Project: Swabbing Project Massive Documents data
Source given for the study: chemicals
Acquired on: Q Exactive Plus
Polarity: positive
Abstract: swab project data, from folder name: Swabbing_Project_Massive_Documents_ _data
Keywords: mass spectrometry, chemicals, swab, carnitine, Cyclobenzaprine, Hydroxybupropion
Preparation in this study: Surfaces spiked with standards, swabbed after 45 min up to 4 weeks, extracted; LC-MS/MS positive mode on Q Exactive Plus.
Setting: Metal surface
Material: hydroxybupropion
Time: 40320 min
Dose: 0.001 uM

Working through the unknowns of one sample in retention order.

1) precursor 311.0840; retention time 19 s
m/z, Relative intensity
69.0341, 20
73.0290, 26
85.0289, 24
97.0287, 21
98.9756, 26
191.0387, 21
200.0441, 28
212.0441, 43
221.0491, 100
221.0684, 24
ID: Reads as calcium adduct ion (CaC10H23O6S+). (p = 0.70)

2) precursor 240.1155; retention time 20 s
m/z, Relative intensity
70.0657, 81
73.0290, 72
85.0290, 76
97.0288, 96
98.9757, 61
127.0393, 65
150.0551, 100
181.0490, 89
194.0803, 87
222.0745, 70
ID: Likely metal adduct ion. A better scan would help confirm this. (p = 0.69)

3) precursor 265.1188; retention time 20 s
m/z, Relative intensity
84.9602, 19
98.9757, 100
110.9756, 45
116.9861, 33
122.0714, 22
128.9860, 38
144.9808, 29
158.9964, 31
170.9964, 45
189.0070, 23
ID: Reads as calcium adduct ion (CaC7H21N4O4+). (p = 0.87)

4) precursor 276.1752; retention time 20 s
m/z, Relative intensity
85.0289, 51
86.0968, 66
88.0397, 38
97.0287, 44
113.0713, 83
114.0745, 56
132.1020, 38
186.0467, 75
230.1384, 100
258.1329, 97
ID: Likely inorganic or metal-containing ion. A better scan would help confirm this. (p = 0.78)

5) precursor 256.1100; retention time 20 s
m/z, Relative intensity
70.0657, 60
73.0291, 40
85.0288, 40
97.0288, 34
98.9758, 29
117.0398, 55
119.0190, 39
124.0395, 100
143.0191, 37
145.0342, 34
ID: Likely inorganic or metal-containing ion. A better scan would help confirm this. (p = 0.78)

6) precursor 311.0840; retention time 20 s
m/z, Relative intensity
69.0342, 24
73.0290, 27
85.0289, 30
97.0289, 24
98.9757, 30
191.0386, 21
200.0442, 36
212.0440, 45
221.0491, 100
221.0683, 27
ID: Reads as calcium adduct ion (CaC10H23O6S+). (p = 0.70)

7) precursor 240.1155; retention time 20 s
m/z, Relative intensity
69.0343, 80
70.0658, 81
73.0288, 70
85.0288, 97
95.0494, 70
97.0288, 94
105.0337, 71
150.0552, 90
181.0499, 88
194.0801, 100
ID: Likely metal adduct ion. A better scan would help confirm this. (p = 0.69)

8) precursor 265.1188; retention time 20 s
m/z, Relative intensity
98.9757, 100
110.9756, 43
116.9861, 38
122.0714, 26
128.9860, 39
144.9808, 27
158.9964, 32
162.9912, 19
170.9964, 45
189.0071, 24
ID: Reads as calcium adduct ion (CaC7H21N4O4+). (p = 0.87)

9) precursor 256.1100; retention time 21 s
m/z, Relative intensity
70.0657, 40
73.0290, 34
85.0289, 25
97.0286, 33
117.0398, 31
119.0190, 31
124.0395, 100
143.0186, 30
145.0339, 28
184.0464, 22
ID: Likely inorganic or metal-containing ion. A better scan would help confirm this. (p = 0.78)

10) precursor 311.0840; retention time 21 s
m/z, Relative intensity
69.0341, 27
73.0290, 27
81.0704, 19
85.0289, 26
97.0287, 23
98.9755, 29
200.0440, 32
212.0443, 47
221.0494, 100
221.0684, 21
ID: Reads as calcium adduct ion (CaC10H23O6S+). A better scan would help confirm this. (p = 0.69)

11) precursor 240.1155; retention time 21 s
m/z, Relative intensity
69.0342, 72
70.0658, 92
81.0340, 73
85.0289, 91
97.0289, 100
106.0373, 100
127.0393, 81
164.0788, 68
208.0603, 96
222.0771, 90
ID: Likely metal adduct ion. A better scan would help confirm this. (p = 0.69)

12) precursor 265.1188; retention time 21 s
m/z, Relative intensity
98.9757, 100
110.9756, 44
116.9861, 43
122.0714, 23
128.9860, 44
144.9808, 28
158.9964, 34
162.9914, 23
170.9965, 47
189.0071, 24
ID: Reads as calcium adduct ion (CaC7H21N4O4+). (p = 0.87)

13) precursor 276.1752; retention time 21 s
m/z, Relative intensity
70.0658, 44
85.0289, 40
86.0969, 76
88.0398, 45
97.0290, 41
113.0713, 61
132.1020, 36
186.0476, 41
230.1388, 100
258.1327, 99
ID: Likely inorganic or metal-containing ion. A better scan would help confirm this. (p = 0.77)

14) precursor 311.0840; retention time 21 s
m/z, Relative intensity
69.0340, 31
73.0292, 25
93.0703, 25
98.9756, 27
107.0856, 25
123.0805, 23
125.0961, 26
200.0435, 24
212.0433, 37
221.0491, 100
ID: Reads as calcium adduct ion (CaC10H23O6S+). A better scan would help confirm this. (p = 0.69)

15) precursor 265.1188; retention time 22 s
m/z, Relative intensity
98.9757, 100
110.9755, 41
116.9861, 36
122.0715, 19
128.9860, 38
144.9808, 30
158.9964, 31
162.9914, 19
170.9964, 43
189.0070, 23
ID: Reads as calcium adduct ion (CaC7H21N4O4+). (p = 0.87)
